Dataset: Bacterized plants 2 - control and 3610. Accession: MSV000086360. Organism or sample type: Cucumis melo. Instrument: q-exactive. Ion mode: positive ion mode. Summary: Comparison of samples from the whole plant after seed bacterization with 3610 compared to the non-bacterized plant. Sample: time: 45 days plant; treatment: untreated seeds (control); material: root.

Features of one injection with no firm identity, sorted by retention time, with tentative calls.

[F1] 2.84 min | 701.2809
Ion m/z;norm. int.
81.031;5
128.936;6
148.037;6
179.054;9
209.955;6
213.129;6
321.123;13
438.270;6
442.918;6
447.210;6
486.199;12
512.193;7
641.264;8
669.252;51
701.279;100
C35H42N4NaO10+; most likely C35H42N4O10 as [M+Na]+. No structure assigned. This scan alone may not settle the call. Estimated probability 0.83.
Chance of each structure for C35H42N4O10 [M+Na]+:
  0.33 Hv-NCC-1, COC(=O)C1C(=O)c2c([nH]c(Cc3[nH]c(C=O)c(C)c3CCO)c2C)C1c1[nH]c(CC2NC(=O)C(C(O)CO)=C2C)c(C)c1CCC(=O)O
  0.67 other
Peaks:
  m/z 701.279 C35H42N4NaO10+ (precursor)
  m/z 669.252 C34H38N4NaO9+ (loss of CH4O)
  m/z 641.264 C35H37N4O8+ (loss of H5NaO2)
  m/z 512.193 C27H30NO9+ (loss of C8H12N3NaO)
  m/z 486.199 C26H29N3NaO5+
  m/z 148.037 C6H7NNaO2+
  m/z 81.031 C3H6NaO+

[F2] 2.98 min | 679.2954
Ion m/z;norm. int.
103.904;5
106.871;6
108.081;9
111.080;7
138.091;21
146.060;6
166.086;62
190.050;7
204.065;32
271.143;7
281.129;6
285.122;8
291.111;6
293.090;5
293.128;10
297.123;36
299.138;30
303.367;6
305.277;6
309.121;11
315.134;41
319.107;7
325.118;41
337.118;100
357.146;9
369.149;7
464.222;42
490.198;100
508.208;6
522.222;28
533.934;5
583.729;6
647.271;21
[M+H]+ of C35H42N4O10; best candidate, uncertain: Hv-NCC-1, COC(=O)C1C(=O)c2c([nH]c(Cc3[nH]c(C=O)c(C)c3CCO)c2C)C1c1[nH]c(CC2NC(=O)C(C(O)CO)=C2C)c(C)c1CCC(=O)O. Estimated probability 0.57.
Chance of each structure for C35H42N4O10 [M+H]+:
  0.57 Hv-NCC-1, COC(=O)C1C(=O)c2c([nH]c(Cc3[nH]c(C=O)c(C)c3CCO)c2C)C1c1[nH]c(CC2NC(=O)C(C(O)CO)=C2C)c(C)c1CCC(=O)O
  0.43 other
Peaks:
  m/z 647.271 C34H39N4O9+ (loss of CH4O)
  m/z 522.222 C28H32N3O7+ (loss of C7H11NO3)
  m/z 508.208 C27H30N3O7+ (loss of C8H13NO3)
  m/z 490.198 C27H28N3O6+ (loss of C8H15NO4)
  m/z 357.146 C19H21N2O5+
  m/z 337.118 C19H17N2O4+
  m/z 325.118 C18H17N2O4+
  m/z 319.107 C19H15N2O3+
  m/z 315.134 C17H19N2O4+
  m/z 309.121 C15H19NO6+•
  m/z 299.138 C17H19N2O3+
  m/z 297.123 C17H17N2O3+
  m/z 293.128 C18H17N2O2+
  m/z 291.111 C18H15N2O2+
  m/z 285.122 C16H17N2O3+
  m/z 281.129 C17H17N2O2+
  m/z 271.143 C16H19N2O2+
  m/z 204.065 C11H10NO3+
  m/z 190.050 C10H8NO3+
  m/z 166.086 C9H12NO2+
  m/z 146.060 C9H8NO+
  m/z 138.091 C8H12NO+
  m/z 111.080 C7H11O+
  m/z 108.081 C7H10N+

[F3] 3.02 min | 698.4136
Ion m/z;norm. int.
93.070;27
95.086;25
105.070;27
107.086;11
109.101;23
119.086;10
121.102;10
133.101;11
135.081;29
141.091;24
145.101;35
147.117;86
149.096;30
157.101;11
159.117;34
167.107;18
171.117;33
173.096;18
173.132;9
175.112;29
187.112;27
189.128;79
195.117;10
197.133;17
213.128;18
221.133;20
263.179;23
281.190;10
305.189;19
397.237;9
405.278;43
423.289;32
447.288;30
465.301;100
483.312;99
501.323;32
Composition C36H60NO12+; not identified further. Estimated probability 0.99.
Peaks:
  m/z 501.323 C30H45O6+ (loss of C6H15NO6)
  m/z 305.189 C22H25O+
  m/z 281.190 C20H25O+
  m/z 263.179 C20H23+
  m/z 221.133 C17H17+
  m/z 213.128 C15H17O+
  m/z 197.133 C15H17+
  m/z 195.117 C15H15+
  m/z 189.128 C13H17O+
  m/z 187.112 C13H15O+
  m/z 175.112 C12H15O+
  m/z 173.132 C13H17+
  m/z 173.096 C12H13O+
  m/z 171.117 C13H15+
  m/z 167.107 C10H15O2+
  m/z 159.117 C12H15+
  m/z 157.101 C12H13+
  m/z 149.096 C10H13O+
  m/z 147.117 C11H15+
  m/z 145.101 C11H13+
  m/z 141.091 C8H13O2+
  m/z 135.081 C9H11O+
  m/z 133.101 C10H13+
  m/z 121.102 C9H13+
  m/z 119.086 C9H11+
  m/z 109.101 C8H13+
  m/z 107.086 C8H11+
  m/z 105.070 C8H9+
  m/z 95.086 C7H11+
  m/z 93.070 C7H9+

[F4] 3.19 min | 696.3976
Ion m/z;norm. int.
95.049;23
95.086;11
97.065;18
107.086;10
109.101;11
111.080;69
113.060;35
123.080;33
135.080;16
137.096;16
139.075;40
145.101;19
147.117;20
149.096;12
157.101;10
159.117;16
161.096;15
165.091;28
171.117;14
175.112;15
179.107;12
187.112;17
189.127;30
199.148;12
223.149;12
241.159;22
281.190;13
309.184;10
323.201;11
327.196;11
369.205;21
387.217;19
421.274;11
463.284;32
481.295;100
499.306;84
C36H58NO12+; most likely C36H54O12 as [M+NH4]+. No structure assigned. Likely class: Steroids and steroid derivatives. Estimated probability 0.96.
Chance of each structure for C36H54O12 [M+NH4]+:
  0.12 arvenin III, CC(C)(O)C=CC(=O)C(C)(O)C1C(O)CC2(C)C3CC=C4C(CC(OC5OC(CO)C(O)C(O)C5O)C(=O)C4(C)C)C3(C)C(=O)CC12C
  0.88 other
Peaks:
  m/z 499.306 C30H43O6+ (loss of C6H15NO6)
  m/z 387.217 C23H31O5+
  m/z 369.205 C23H29O4+
  m/z 327.196 C21H27O3+
  m/z 323.201 C22H27O2+
  m/z 309.184 C21H25O2+
  m/z 281.190 C20H25O+
  m/z 241.159 C17H21O+
  m/z 223.149 C17H19+
  m/z 199.148 C15H19+
  m/z 189.127 C13H17O+
  m/z 187.112 C13H15O+
  m/z 179.107 C11H15O2+
  m/z 175.112 C12H15O+
  m/z 171.117 C13H15+
  m/z 165.091 C10H13O2+
  m/z 161.096 C11H13O+
  m/z 159.117 C12H15+
  m/z 157.101 C12H13+
  m/z 149.096 C10H13O+
  m/z 147.117 C11H15+
  m/z 145.101 C11H13+
  m/z 139.075 C8H11O2+
  m/z 137.096 C9H13O+
  m/z 135.080 C9H11O+
  m/z 123.080 C8H11O+
  m/z 113.060 C6H9O2+
  m/z 111.080 C7H11O+
  m/z 109.101 C8H13+
  m/z 107.086 C8H11+
  m/z 97.065 C6H9O+
  m/z 95.086 C7H11+
  m/z 95.049 C6H7O+

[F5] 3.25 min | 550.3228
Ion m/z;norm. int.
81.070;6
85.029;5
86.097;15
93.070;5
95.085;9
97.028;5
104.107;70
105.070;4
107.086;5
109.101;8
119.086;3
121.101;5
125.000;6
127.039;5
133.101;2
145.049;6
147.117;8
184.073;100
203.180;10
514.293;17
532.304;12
Fragments with one fitting formula: 147.117 C11H15+, 121.101 C9H13+, 109.101 C8H13+, 107.086 C8H11+, 104.107 C5H14NO+, 95.085 C7H11+, 86.097 C5H12N+, 85.029 C4H5O2+, 81.070 C6H9+.

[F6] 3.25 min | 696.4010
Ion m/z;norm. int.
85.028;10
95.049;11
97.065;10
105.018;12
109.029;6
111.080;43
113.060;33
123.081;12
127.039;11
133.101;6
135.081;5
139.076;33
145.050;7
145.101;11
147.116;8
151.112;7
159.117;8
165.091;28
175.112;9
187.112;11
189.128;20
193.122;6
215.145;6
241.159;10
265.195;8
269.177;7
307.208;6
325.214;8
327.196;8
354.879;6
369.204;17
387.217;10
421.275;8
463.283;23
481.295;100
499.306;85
Composition C36H58NO12+; not identified further. Likely class: Steroids and steroid derivatives. Estimated probability 1.00.
Peaks:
  m/z 499.306 C30H43O6+ (loss of C6H15NO6)
  m/z 387.217 C23H31O5+
  m/z 327.196 C21H27O3+
  m/z 269.177 C15H25O4+
  m/z 265.195 C20H25+
  m/z 241.159 C17H21O+
  m/z 193.122 C12H17O2+
  m/z 189.128 C13H17O+
  m/z 187.112 C13H15O+
  m/z 175.112 C12H15O+
  m/z 165.091 C10H13O2+
  m/z 159.117 C12H15+
  m/z 151.112 C10H15O+
  m/z 147.116 C11H15+
  m/z 145.101 C11H13+
  m/z 145.050 C6H9O4+
  m/z 139.076 C8H11O2+
  m/z 135.081 C9H11O+
  m/z 133.101 C10H13+
  m/z 127.039 C6H7O3+
  m/z 123.081 C8H11O+
  m/z 113.060 C6H9O2+
  m/z 111.080 C7H11O+
  m/z 109.029 C6H5O2+
  m/z 105.018 C3H5O4+
  m/z 97.065 C6H9O+
  m/z 95.049 C6H7O+
  m/z 85.028 C4H5O2+

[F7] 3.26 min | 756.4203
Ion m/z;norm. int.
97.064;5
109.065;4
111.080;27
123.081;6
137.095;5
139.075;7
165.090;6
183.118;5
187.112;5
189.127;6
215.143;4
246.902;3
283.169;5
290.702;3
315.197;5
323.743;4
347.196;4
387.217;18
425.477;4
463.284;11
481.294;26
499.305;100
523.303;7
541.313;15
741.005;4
C38H62NO14+; most likely C38H58O14 as [M+NH4]+. No structure assigned. Likely class: Steroids and steroid derivatives. Estimated probability 0.77.
Peaks:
  m/z 499.305 C30H43O6+
  m/z 387.217 C23H31O5+
  m/z 315.197 C20H27O3+
  m/z 283.169 C19H23O2+
  m/z 215.143 C15H19O+
  m/z 189.127 C13H17O+
  m/z 187.112 C13H15O+
  m/z 183.118 C14H15+
  m/z 165.090 C10H13O2+
  m/z 139.075 C8H11O2+
  m/z 137.095 C9H13O+
  m/z 123.081 C8H11O+
  m/z 111.080 C7H11O+
  m/z 97.064 C6H9O+

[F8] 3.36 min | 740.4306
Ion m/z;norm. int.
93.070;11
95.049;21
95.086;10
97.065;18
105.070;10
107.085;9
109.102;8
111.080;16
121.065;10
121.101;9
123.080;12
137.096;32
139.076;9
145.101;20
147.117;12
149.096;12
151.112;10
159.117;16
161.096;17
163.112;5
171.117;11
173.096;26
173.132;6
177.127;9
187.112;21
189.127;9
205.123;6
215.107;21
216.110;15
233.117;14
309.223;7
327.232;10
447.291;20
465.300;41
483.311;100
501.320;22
Fragments with one fitting formula: 173.132 C13H17+, 171.117 C13H15+, 159.117 C12H15+, 151.112 C10H15O+, 147.117 C11H15+, 145.101 C11H13+, 121.101 C9H13+, 109.102 C8H13+, 107.085 C8H11+, 105.070 C8H9+, 95.086 C7H11+, 93.070 C7H9+.
